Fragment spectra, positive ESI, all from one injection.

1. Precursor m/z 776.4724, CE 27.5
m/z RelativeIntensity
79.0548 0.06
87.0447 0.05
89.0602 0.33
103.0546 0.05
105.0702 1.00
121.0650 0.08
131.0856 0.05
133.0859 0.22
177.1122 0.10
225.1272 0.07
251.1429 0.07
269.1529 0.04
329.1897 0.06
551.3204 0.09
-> Fragments with one fitting formula: 133.0859 C6H13O3+, 121.0650 C8H9O+, 105.0702 C8H9+, 103.0546 C8H7+, 89.0602 C4H9O2+, 79.0548 C6H7+.

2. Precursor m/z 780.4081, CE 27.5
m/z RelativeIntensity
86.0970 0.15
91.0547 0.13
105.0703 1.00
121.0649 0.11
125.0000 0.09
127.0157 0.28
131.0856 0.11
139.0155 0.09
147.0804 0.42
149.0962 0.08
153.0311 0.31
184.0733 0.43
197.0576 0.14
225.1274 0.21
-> Fragments with one fitting formula: 149.0962 C10H13O+, 131.0856 C10H11+, 121.0649 C8H9O+, 105.0703 C8H9+, 91.0547 C7H7+, 86.0970 C5H12N+.

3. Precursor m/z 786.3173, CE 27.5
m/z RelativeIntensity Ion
57.0344 0.02
69.0341 0.02
71.0499 0.12 C4H7O+
83.0498 0.03
85.0290 0.18 C4H5O2+
97.0288 0.07 C5H5O2+
103.0546 0.15 C8H7+
129.0547 0.06 C6H9O3+
131.0491 1.00 C9H7O+
133.0284 0.03
147.0650 0.03
149.0597 0.08 C9H9O2+
293.1016 0.32 C15H17O6+
301.0704 0.07 C16H13O6+
-> Ion formula probably C36H52NO18+. Estimated probability 0.51.

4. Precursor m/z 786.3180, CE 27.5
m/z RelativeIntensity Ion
57.0344 0.03
69.0342 0.03
71.0499 0.11 C4H7O+
83.0498 0.03
85.0290 0.18 C4H5O2+
97.0289 0.06 C5H5O2+
103.0546 0.16 C8H7+
129.0549 0.05 C6H9O3+
131.0492 1.00 C9H7O+
132.0526 0.02
147.0652 0.03
149.0598 0.05 C9H9O2+
293.1018 0.27 C15H17O6+
301.0707 0.03
-> Ion formula probably C36H52NO18+. Estimated probability 0.51.

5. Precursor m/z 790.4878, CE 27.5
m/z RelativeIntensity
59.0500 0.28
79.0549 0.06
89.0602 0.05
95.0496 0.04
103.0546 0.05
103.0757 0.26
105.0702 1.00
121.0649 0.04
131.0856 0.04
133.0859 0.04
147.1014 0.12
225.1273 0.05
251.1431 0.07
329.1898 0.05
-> Fragments with one fitting formula: 147.1014 C7H15O3+, 105.0702 C8H9+, 103.0757 C5H11O2+, 103.0546 C8H7+, 89.0602 C4H9O2+, 79.0549 C6H7+.

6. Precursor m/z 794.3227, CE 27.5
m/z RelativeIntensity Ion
103.0546 0.14 C8H7+
106.0416 0.12 C7H6O+•
121.0651 0.15 C8H9O+
131.0492 0.21 C9H7O+
137.0597 0.45 C8H9O2+
149.0597 0.23 C9H9O2+
151.0390 0.48 C8H7O3+
163.0755 0.14 C10H11O2+
177.0547 0.17 C10H9O3+
181.0495 0.12 C9H9O4+
181.0857 0.15 C10H13O3+
191.0701 0.54 C11H11O3+
209.0807 1.00 C11H13O4+
387.1435 0.28 C21H23O7+
-> Tentatively COc1cc(C(O)C(CO)Oc2c(OC)cc(C3OC(c4cc(OC)c(O)c(OC)c4)C4COCC34)cc2OC)ccc1OC1OC(CO)C(O)C(O)C1O or a related isomer (C38H48O17, [M+NH4]+). Likely class: Lignan glycosides. Estimated probability 0.52.

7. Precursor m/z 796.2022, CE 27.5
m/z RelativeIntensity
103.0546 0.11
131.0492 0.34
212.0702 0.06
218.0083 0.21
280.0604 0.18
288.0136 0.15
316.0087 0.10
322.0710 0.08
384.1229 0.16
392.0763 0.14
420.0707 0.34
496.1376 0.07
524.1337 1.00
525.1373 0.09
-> Fragments with one fitting formula: 103.0546 C8H7+.

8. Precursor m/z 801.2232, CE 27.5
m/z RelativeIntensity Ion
91.0547 0.45 C7H7+
119.0493 0.58 C8H7O+
147.0440 0.46 C9H7O2+
175.0389 0.79 C10H7O3+
207.0650 1.00 C11H11O4+
249.0759 0.11 C13H13O5+
295.0598 0.11 C17H11O5+
313.0703 0.21 C17H13O6+
325.0704 0.13 C18H13O6+
337.0702 0.19 C19H13O6+
415.1024 0.13 C21H19O9+
433.1128 0.13 C21H21O10+
457.1132 0.17 C23H21O10+
681.1807 0.13 C34H33O15+ (C4H8O4 lost)
-> Tentatively COc1cc(C=CC(=O)OC2C(c3c(O)c(C4OC(CO)C(O)C(O)C4O)c4oc(-c5ccc(O)cc5)cc(=O)c4c3O)OC(CO)C(O)C2O)cc(OC)c1O or a related isomer (C38H40O19, [M+H]+). Likely class: Flavonoids. Estimated probability 0.52.
Ranked candidates for C38H40O19 [M+H]+: 0.30 COc1cc(C=CC(=O)OC2C(c3c(O)c(C4OC(CO)C(O)C(O)C4O)c(O)c4c(=O)cc(-c5ccc(O)cc5)oc34)OC(CO)C(O)C2O)cc(OC)c1O; 0.25 COc1cc(C=CC(=O)OC2C(c3c(O)c(C4OC(CO)C(O)C(O)C4O)c4oc(-c5ccc(O)cc5)cc(=O)c4c3O)OC(CO)C(O)C2O)cc(OC)c1O; 0.45 none of these

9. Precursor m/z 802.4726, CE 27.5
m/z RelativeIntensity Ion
79.0548 0.04
87.0446 1.00 C4H7O2+
89.0602 0.04
91.0546 0.04
103.0546 0.03
105.0702 0.46 C8H9+
121.0650 0.06 C8H9O+
131.0703 0.02
131.0853 0.03
147.0803 0.15 C10H11O+
149.0957 0.03
219.1227 0.03
225.1271 0.08 C16H17O+
373.2163 0.03
-> Ion formula probably C44H68NO12+. Estimated probability 0.51.

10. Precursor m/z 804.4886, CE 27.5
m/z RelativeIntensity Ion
79.0549 0.07 C6H7+
87.0446 0.09 C4H7O2+
89.0603 0.55
91.0548 0.12 C7H7+
103.0546 0.08 C8H7+
105.0703 1.00 C8H9+
121.0650 0.16 C8H9O+
131.0855 0.09 C10H11+
133.0860 0.37
147.0804 0.39 C10H11O+
149.0962 0.08 C10H13O+
177.1121 0.14
225.1273 0.21 C16H17O+
373.2159 0.07 C26H29O2+
-> Likely formula C44H66O12 ([M+NH4]+, ion C44H70NO12+). Estimated probability 0.70.

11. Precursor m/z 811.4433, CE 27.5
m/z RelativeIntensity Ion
61.0293 0.04 C2H5O2+
67.0550 0.05 C5H7+
69.0342 0.03 C4H5O+
73.0291 0.04 C3H5O2+
79.0548 0.04 C6H7+
81.0341 0.05 C5H5O+
81.0705 0.05 C6H9+
85.0291 0.05 C4H5O2+
91.0546 0.04 C7H7+
97.0286 0.04 C5H5O2+
105.0701 0.06 C8H9+
501.2296 0.12 C22H38NaO11+
551.2837 0.05 C27H44NaO10+
811.4438 1.00 C40H68NaO15+ precursor
-> Ion formula probably C40H68NaO15+. Estimated probability 0.56.

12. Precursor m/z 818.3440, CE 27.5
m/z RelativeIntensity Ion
85.0291 0.03
107.0496 0.02
121.1013 0.07 C9H13+
163.0389 0.23 C9H7O3+
165.0545 0.03
177.0546 0.45 C10H9O3+
191.0702 0.15 C11H11O3+
217.0861 0.02
257.1536 0.03
285.1479 0.04 C18H21O3+
345.1695 0.15 C20H25O5+
373.2006 0.41 C22H29O5+
391.2112 1.00 C22H31O6+
392.2142 0.05
-> Likely formula C37H52O19 ([M+NH4]+, ion C37H56NO19+). Estimated probability 0.79.

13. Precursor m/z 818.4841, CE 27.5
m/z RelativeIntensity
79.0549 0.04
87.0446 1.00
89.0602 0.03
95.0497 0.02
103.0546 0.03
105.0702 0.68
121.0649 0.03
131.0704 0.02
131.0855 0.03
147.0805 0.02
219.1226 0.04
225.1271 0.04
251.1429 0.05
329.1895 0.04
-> Fragments with one fitting formula: 105.0702 C8H9+, 87.0446 C4H7O2+.

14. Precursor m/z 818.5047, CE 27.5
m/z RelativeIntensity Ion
59.0500 0.58 C3H7O+
79.0549 0.07 C6H7+
89.0601 0.08
91.0548 0.11 C7H7+
103.0543 0.06 C8H7+
103.0757 0.50 C5H11O2+
105.0702 1.00 C8H9+
121.0650 0.13 C8H9O+
131.0855 0.06 C10H11+
133.0859 0.07
147.0805 0.36 C10H11O+
147.1011 0.15 C7H15O3+
149.0960 0.09 C10H13O+
225.1272 0.21 C16H17O+
-> Ion formula probably C45H72NO12+. Estimated probability 0.69.

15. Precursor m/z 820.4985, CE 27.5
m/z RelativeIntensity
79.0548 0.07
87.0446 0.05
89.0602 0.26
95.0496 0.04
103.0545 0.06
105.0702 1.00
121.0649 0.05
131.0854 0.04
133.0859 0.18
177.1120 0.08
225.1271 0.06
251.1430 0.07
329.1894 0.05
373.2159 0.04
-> Fragments with one fitting formula: 133.0859 C6H13O3+, 121.0649 C8H9O+, 105.0702 C8H9+, 103.0545 C8H7+, 89.0602 C4H9O2+, 79.0548 C6H7+.

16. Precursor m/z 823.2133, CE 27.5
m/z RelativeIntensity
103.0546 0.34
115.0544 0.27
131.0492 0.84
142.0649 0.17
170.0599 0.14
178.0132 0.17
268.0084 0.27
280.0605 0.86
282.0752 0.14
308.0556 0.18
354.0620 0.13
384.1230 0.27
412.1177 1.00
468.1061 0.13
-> Fragments with one fitting formula: 142.0649 C10H8N+, 115.0544 C9H7+, 103.0546 C8H7+.

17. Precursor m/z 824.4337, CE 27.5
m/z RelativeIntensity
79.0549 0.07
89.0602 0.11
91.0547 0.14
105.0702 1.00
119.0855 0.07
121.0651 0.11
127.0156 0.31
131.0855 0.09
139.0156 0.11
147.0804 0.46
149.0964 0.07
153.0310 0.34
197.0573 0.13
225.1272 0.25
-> Fragments with one fitting formula: 149.0964 C10H13O+, 131.0855 C10H11+, 121.0651 C8H9O+, 119.0855 C9H11+, 105.0702 C8H9+, 91.0547 C7H7+, 89.0602 C4H9O2+, 79.0549 C6H7+.

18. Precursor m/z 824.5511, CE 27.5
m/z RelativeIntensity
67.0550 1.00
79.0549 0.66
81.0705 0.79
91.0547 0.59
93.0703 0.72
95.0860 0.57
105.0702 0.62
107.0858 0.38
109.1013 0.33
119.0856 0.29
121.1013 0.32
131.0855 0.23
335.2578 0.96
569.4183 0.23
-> Fragments with one fitting formula: 131.0855 C10H11+, 121.1013 C9H13+, 119.0856 C9H11+, 109.1013 C8H13+, 107.0858 C8H11+, 105.0702 C8H9+, 95.0860 C7H11+, 93.0703 C7H9+, 91.0547 C7H7+, 81.0705 C6H9+, 79.0549 C6H7+.

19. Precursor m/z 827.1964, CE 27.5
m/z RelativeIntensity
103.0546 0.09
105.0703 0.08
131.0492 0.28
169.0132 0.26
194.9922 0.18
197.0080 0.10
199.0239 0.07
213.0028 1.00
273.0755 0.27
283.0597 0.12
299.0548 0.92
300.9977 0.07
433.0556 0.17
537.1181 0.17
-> Fragments with one fitting formula: 105.0703 C8H9+, 103.0546 C8H7+.

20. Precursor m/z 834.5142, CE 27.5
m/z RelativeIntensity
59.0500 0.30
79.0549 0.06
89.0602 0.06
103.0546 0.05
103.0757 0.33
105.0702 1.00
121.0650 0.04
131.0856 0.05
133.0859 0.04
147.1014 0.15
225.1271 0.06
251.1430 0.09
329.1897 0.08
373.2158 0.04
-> Fragments with one fitting formula: 147.1014 C7H15O3+, 105.0702 C8H9+, 103.0757 C5H11O2+, 89.0602 C4H9O2+, 79.0549 C6H7+.

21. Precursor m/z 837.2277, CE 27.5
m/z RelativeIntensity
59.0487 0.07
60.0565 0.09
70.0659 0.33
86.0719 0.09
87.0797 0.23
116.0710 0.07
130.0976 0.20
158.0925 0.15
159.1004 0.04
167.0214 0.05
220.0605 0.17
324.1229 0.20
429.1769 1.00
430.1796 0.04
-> Fragments with one fitting formula: 158.0925 C6H12N3O2+, 130.0976 C5H12N3O+, 116.0710 C5H10NO2+, 59.0487 C3H7O+.

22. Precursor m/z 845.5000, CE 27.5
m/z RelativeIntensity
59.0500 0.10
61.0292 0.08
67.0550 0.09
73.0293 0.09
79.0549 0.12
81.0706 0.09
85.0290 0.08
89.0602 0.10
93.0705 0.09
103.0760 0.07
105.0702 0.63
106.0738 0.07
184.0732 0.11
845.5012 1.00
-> Fragments with one fitting formula: 105.0702 C8H9+, 103.0760 C5H11O2+, 93.0705 C7H9+, 89.0602 C4H9O2+, 85.0290 C4H5O2+.

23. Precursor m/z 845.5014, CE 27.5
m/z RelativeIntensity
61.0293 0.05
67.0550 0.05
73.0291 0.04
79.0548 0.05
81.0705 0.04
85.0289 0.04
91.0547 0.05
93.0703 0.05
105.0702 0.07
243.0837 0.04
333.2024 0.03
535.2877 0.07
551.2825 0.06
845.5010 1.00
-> Fragments with one fitting formula: 105.0702 C8H9+, 93.0703 C7H9+, 91.0547 C7H7+, 85.0289 C4H5O2+, 81.0705 C6H9+, 79.0548 C6H7+, 73.0291 C3H5O2+.

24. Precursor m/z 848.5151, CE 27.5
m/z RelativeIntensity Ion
79.0549 0.08 C6H7+
87.0446 0.09 C4H7O2+
89.0603 0.52
91.0547 0.11 C7H7+
103.0547 0.08 C8H7+
105.0702 1.00 C8H9+
121.0650 0.12 C8H9O+
131.0856 0.09 C10H11+
133.0860 0.36
147.0804 0.42 C10H11O+
149.0960 0.10 C10H13O+
177.1121 0.12
225.1273 0.23 C16H17O+
373.2154 0.06 C26H29O2+
-> Likely formula C46H70O13 ([M+NH4]+, ion C46H74NO13+). Estimated probability 0.70.
Ranked candidates for C46H70O13 [M+NH4]+: 0.11 CC(OCCOCCOCCOCCOCCOCCOCCOCCOCCOCCOCCOCCOc1ccc(C(C)c2ccccc2)cc1)c1ccccc1 (in silico); 0.89 none of these

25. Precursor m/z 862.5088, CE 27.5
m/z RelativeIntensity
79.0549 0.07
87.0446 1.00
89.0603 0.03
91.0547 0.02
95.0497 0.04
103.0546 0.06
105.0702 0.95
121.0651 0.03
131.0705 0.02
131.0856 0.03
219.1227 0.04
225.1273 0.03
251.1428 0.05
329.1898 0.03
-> Fragments with one fitting formula: 105.0702 C8H9+, 103.0546 C8H7+, 87.0446 C4H7O2+, 79.0549 C6H7+.

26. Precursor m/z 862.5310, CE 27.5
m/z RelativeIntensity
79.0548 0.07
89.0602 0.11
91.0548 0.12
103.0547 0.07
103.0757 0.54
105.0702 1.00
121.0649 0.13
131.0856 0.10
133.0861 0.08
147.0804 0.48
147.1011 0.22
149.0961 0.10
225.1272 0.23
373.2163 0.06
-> Fragments with one fitting formula: 149.0961 C10H13O+, 133.0861 C6H13O3+, 131.0856 C10H11+, 121.0649 C8H9O+, 105.0702 C8H9+, 103.0757 C5H11O2+, 103.0547 C8H7+, 91.0548 C7H7+, 89.0602 C4H9O2+, 79.0548 C6H7+.

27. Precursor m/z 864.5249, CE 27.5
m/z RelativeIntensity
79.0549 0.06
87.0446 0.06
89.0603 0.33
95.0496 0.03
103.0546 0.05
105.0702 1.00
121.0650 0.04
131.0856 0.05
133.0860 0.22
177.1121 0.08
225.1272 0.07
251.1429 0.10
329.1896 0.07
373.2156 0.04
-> Fragments with one fitting formula: 133.0860 C6H13O3+, 131.0856 C10H11+, 105.0702 C8H9+, 103.0546 C8H7+, 89.0603 C4H9O2+, 87.0446 C4H7O2+, 79.0549 C6H7+.

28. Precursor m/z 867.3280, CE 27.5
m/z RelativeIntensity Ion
121.0286 0.29 C7H5O2+
255.0654 0.10 C15H11O4+
267.0651 0.30 C16H11O4+
379.1901 0.10 C24H27O4+
387.1600 0.08 C25H23O4+
405.1693 0.17 C25H25O5+
407.1851 0.16 C25H27O5+
423.1797 0.14 C25H27O6+
433.1650 0.12 C26H25O6+
451.1751 0.66 C26H27O7+
453.0942 0.11
469.1862 0.10 C26H29O8+
525.2118 1.00 C29H33O9+
543.2223 0.39 C29H35O10+
-> Ion formula probably C41H55O20+. Estimated probability 0.65.

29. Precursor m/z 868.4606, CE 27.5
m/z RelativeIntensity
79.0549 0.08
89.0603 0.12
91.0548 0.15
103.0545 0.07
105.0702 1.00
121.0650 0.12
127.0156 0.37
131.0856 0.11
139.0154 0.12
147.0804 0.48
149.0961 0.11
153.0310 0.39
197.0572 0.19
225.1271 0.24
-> Fragments with one fitting formula: 149.0961 C10H13O+, 131.0856 C10H11+, 121.0650 C8H9O+, 105.0702 C8H9+, 103.0545 C8H7+, 91.0548 C7H7+, 89.0603 C4H9O2+, 79.0549 C6H7+.

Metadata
Source given for the study: Scutellaria barbata
Instrument: Q Exactive
Project: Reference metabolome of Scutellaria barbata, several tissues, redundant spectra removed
